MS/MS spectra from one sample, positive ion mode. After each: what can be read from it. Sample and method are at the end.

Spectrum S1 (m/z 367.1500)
strong (>30%): 188.0710 [C11H10NO2+] 146.0605 [C9H8NO+] 349.1393 229.0972 [C13H13N2O2+] 367.1505 [precursor]
medium (5-30%): 205.0969 247.1082 [C13H15N2O3+] 156.0811 [C11H10N+] 118.0653 [C8H8N+] 170.0601 [C11H8NO+]
weak (<5%): 183.0916 [C12H11N2+]
ID: Tentatively 1-beta-D-Glucopyranosyl-L-tryptophan, NC(Cc1cn(C2OC(CO)C(O)C(O)C2O)c2ccccc12)C(=O)O or a related isomer (C17H22N2O7, [M+H]+). Elutes at 62 s.
Ranked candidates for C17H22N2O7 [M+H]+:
- Tryptophan 2-C-mannoside, NC(Cc1c(C2OC(CO)C(O)C(O)C2O)[nH]c2ccccc12)C(=O)O, p=11%
- 1-beta-D-Glucopyranosyl-L-tryptophan, NC(Cc1cn(C2OC(CO)C(O)C(O)C2O)c2ccccc12)C(=O)O, p=6%
- not listed, p=83%

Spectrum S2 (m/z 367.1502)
strong (>30%): 188.0707 [C11H10NO2+] 146.0605 [C9H8NO+] 349.1399 [C17H21N2O6+ (loss of H2O)] 229.0972 [C13H13N2O2+] 367.1496 [precursor]
medium (5-30%): 205.0975 [C11H13N2O2+] 156.0809 [C11H10N+] 247.1080 [C13H15N2O3+] 276.1237 [C15H18NO4+ (loss of C2H5NO3)] 170.0599 [C11H8NO+] 258.1127 [C15H16NO3+]
weak (<5%): 85.0288 [C4H5O2+]
ID: Tentatively 1-beta-D-Glucopyranosyl-L-tryptophan, NC(Cc1cn(C2OC(CO)C(O)C(O)C2O)c2ccccc12)C(=O)O or a related isomer (C17H22N2O7, [M+H]+). Elutes at 65 s.
Ranked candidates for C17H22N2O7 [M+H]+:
- Tryptophan 2-C-mannoside, NC(Cc1c(C2OC(CO)C(O)C(O)C2O)[nH]c2ccccc12)C(=O)O, p=11%
- 1-beta-D-Glucopyranosyl-L-tryptophan, NC(Cc1cn(C2OC(CO)C(O)C(O)C2O)c2ccccc12)C(=O)O, p=6%
- not listed, p=83%

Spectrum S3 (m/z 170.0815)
strong (>30%): 134.0605 [C8H8NO+ (loss of 2 H2O)] 152.0708 [C8H10NO2+ (loss of H2O)] 115.0545
weak (<5%): 79.0547 [C6H7+ (loss of C2H5NO3)] 81.0580
ID: Tentatively pyridoxine, Cc1ncc(CO)c(CO)c1O (C8H11NO3, [M+H]+). Elutes at 75 s.
Ranked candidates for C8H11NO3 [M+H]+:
- pyridoxine, Cc1ncc(CO)c(CO)c1O, p=68%
- 2,5-bis(hydroxymethyl)-4-methylpyridin-3-ol, Cc1c(CO)cnc(CO)c1O, p=6%
- not listed, p=26%

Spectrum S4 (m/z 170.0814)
strong (>30%): 134.0604 [C8H8NO+ (loss of 2 H2O)] 152.0708 [C8H10NO2+ (loss of H2O)]
medium (5-30%): 170.0814 [precursor] 115.0547
weak (<5%): 79.0545 [C6H7+ (loss of C2H5NO3)] 81.0577
ID: Tentatively pyridoxine, Cc1ncc(CO)c(CO)c1O (C8H11NO3, [M+H]+). Elutes at 88 s.
Ranked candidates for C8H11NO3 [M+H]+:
- pyridoxine, Cc1ncc(CO)c(CO)c1O, p=58%
- 2,5-bis(hydroxymethyl)-4-methylpyridin-3-ol, Cc1c(CO)cnc(CO)c1O, p=5%
- not listed, p=37%

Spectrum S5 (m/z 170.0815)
strong (>30%): 134.0604 [C8H8NO+ (loss of 2 H2O)] 152.0708 [C8H10NO2+ (loss of H2O)]
medium (5-30%): 170.0813 [precursor] 115.0544 79.0545 [C6H7+ (loss of C2H5NO3)]
weak (<5%): 94.0652
ID: Tentatively pyridoxine, Cc1ncc(CO)c(CO)c1O (C8H11NO3, [M+H]+). Elutes at 89 s.
Ranked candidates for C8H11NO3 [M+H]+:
- pyridoxine, Cc1ncc(CO)c(CO)c1O, p=58%
- 2,5-bis(hydroxymethyl)-4-methylpyridin-3-ol, Cc1c(CO)cnc(CO)c1O, p=5%
- not listed, p=37%

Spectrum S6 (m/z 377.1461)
strong (>30%): 377.1455 [precursor] 243.0879 172.0873 [C10H10N3+]
weak (<5%): 69.0341 [C4H5O+]
ID: Tentatively Riboflavin, Cc1cc2nc3c(=O)[nH]c(=O)nc-3n(CC(O)C(O)C(O)CO)c2cc1C (C17H20N4O6, [M+H]+). Elutes at 208 s.
Ranked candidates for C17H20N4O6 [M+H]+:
- Riboflavin, Cc1cc2nc3c(=O)[nH]c(=O)nc-3n(CC(O)C(O)C(O)CO)c2cc1C, p=70%
- Cc1cc2nc3[nH]c(=O)n(CC(O)C(O)C(O)CO)c(=O)c3nc2cc1C, p=10%
- Cc1cccc2c1nc1c(=O)n(C)c(=O)nc-1n2CC(O)C(O)C(O)CO, p=7%
- Cc1cc2nc(-c3nnco3)c(=O)n(CC(O)C(O)C(O)CO)c2cc1C, p=4%
- not listed, p=9%

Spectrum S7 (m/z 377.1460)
strong (>30%): 377.1455 [precursor] 243.0879
medium (5-30%): 172.0873 [C10H10N3+] 198.0667 [C11H8N3O+]
ID: Tentatively Riboflavin, Cc1cc2nc3c(=O)[nH]c(=O)nc-3n(CC(O)C(O)C(O)CO)c2cc1C (C17H20N4O6, [M+H]+). Class: Pteridines and derivatives. Elutes at 222 s.
Ranked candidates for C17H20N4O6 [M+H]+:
- Riboflavin, Cc1cc2nc3c(=O)[nH]c(=O)nc-3n(CC(O)C(O)C(O)CO)c2cc1C, p=70%
- Cc1cc2nc3[nH]c(=O)n(CC(O)C(O)C(O)CO)c(=O)c3nc2cc1C, p=10%
- Cc1cccc2c1nc1c(=O)n(C)c(=O)nc-1n2CC(O)C(O)C(O)CO, p=7%
- Cc1cc2nc(-c3nnco3)c(=O)n(CC(O)C(O)C(O)CO)c2cc1C, p=4%
- not listed, p=9%

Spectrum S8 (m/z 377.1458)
strong (>30%): 377.1451 [precursor] 243.0879
medium (5-30%): 172.0876 [C10H10N3+] 198.0673 [C11H8N3O+]
weak (<5%): 69.0337 [C4H5O+]
ID: Tentatively Riboflavin, Cc1cc2nc3c(=O)[nH]c(=O)nc-3n(CC(O)C(O)C(O)CO)c2cc1C (C17H20N4O6, [M+H]+). Elutes at 224 s.
Ranked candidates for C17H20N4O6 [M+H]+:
- Riboflavin, Cc1cc2nc3c(=O)[nH]c(=O)nc-3n(CC(O)C(O)C(O)CO)c2cc1C, p=70%
- Cc1cc2nc3[nH]c(=O)n(CC(O)C(O)C(O)CO)c(=O)c3nc2cc1C, p=10%
- Cc1cccc2c1nc1c(=O)n(C)c(=O)nc-1n2CC(O)C(O)C(O)CO, p=7%
- Cc1cc2nc(-c3nnco3)c(=O)n(CC(O)C(O)C(O)CO)c2cc1C, p=4%
- not listed, p=9%

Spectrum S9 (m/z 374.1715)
strong (>30%): 116.0711 [C5H10NO2+] 172.0875 [C10H10N3+]
medium (5-30%): 216.0762 70.0650 [C4H8N+]
ID: Ion formula probably C19H24N3O5+. Elutes at 231 s.
Ranked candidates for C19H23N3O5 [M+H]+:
- CC(C)CC(C(=O)N1CCCC1C(=O)O)n1c(O)nc2ccccc2c1=O, p=23%
- O=C1CCC(C(=O)NC(Cc2ccccc2)C(=O)N2CCCC2C(=O)O)N1, p=6%
- not listed, p=71%

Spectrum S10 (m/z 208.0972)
strong (>30%): 120.0811 [C8H10N+ phenylalanine immonium]
medium (5-30%): 166.0864 [C9H12NO2+ (loss of C2H2O)] 103.0546 [C8H7+]
ID: [M+H]+ of C11H13NO3, probably N-acetylphenylalanine, CC(=O)NC(Cc1ccccc1)C(=O)O. Class: Carboxylic acids and derivatives. Elutes at 232 s.
Ranked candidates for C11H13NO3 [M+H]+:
- N-acetylphenylalanine, CC(=O)NC(Cc1ccccc1)C(=O)O, p=88%
- not listed, p=12%

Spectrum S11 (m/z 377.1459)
strong (>30%): 377.1456 [precursor] 243.0880
medium (5-30%): 172.0872 [C10H10N3+]
weak (<5%): 116.0710 [C5H10NO2+]
ID: Tentatively Riboflavin, Cc1cc2nc3c(=O)[nH]c(=O)nc-3n(CC(O)C(O)C(O)CO)c2cc1C (C17H20N4O6, [M+H]+). Class: Pteridines and derivatives. Elutes at 250 s.
Ranked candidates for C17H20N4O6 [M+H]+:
- Riboflavin, Cc1cc2nc3c(=O)[nH]c(=O)nc-3n(CC(O)C(O)C(O)CO)c2cc1C, p=58%
- Cc1ccc2c(nc3c(=O)[nH]c(=O)nc-3n2CC(O)C(O)C(O)CO)c1C, p=9%
- Cc1ccc2nc3c(=O)[nH]c(=O)nc-3n(CC(O)C(O)C(O)CO)c2c1C, p=3%
- not listed, p=30%

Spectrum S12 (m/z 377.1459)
strong (>30%): 377.1448 [precursor] 243.0879
medium (5-30%): 172.0870 [C10H10N3+] 116.0721
ID: Tentatively Riboflavin, Cc1cc2nc3c(=O)[nH]c(=O)nc-3n(CC(O)C(O)C(O)CO)c2cc1C (C17H20N4O6, [M+H]+). Class: Pteridines and derivatives. Elutes at 252 s.
Ranked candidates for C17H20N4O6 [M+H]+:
- Riboflavin, Cc1cc2nc3c(=O)[nH]c(=O)nc-3n(CC(O)C(O)C(O)CO)c2cc1C, p=58%
- Cc1ccc2c(nc3c(=O)[nH]c(=O)nc-3n2CC(O)C(O)C(O)CO)c1C, p=10%
- Cc1ccc2nc3c(=O)[nH]c(=O)nc-3n(CC(O)C(O)C(O)CO)c2c1C, p=4%
- not listed, p=28%

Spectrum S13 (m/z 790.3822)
strong (>30%): 105.0703 [C8H9+] 387.1799 121.0655 [C8H9O+]
medium (5-30%): 404.2062 [C19H32O9+•]
ID: Ion formula probably C44H56NO12+. Another ion of the same compound would help confirm this. Elutes at 544 s.

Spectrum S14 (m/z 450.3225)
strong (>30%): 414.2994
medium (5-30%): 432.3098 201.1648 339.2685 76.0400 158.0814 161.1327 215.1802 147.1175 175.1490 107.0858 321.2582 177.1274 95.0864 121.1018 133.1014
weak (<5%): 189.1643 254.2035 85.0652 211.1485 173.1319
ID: Ion formula C26H44NO5+; adduct and structure open. Elutes at 555 s.

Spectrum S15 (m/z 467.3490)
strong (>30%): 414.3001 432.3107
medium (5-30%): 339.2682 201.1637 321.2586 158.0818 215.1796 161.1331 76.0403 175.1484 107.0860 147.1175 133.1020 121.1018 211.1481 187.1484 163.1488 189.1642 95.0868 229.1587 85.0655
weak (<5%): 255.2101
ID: Ion formula C26H47N2O5+; adduct and structure open. Elutes at 555 s.

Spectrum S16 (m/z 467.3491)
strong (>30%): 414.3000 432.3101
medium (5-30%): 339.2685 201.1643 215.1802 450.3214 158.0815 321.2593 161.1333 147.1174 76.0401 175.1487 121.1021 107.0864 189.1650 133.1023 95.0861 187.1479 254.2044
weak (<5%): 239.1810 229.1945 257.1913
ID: Ion formula C26H47N2O5+; adduct and structure open. Elutes at 556 s.

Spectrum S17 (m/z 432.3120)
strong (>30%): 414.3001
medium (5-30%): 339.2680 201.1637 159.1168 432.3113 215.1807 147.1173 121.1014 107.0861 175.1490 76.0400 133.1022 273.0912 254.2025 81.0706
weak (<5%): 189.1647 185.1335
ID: Ion formula C26H42NO4+; adduct and structure open. Possibly formed in the source. Elutes at 557 s.

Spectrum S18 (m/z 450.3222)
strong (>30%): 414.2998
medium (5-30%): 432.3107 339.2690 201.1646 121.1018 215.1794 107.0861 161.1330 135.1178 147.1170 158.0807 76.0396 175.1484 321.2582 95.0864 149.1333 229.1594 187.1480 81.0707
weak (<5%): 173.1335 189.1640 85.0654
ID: Ion formula C26H44NO5+; adduct and structure open. Elutes at 568 s.

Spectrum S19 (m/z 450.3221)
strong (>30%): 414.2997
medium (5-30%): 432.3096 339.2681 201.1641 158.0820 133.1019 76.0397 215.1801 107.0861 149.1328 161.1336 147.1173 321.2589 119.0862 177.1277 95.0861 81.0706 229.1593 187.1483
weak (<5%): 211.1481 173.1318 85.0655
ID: Ion formula C26H44NO5+; adduct and structure open. Elutes at 570 s.

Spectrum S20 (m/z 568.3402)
strong (>30%): 184.0738 [C5H15NO4P+]
medium (5-30%): 568.3397 [precursor] 86.0971 [C5H12N+] 125.0003 [C2H6O4P+] 185.0771
ID: Probably LPC 22:6, C30H50NO7P, as [M+H]+. Elutes at 674 s.

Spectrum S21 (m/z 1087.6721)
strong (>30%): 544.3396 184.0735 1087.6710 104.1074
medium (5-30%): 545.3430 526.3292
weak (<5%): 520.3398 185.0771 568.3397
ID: Ion formula C56H101N2O14P2+; adduct and structure open. Elutes at 681 s.

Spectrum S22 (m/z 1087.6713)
strong (>30%): 544.3403 184.0735 [C5H15NO4P+] 1087.6719 [precursor] 104.1075 [C5H14NO+]
medium (5-30%): 520.3405 568.3401 526.3304
weak (<5%): 185.0773
ID: Ion formula probably C56H101N2O14P2+. Elutes at 685 s.

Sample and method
Instrument: impact II
Run type: blank
Study: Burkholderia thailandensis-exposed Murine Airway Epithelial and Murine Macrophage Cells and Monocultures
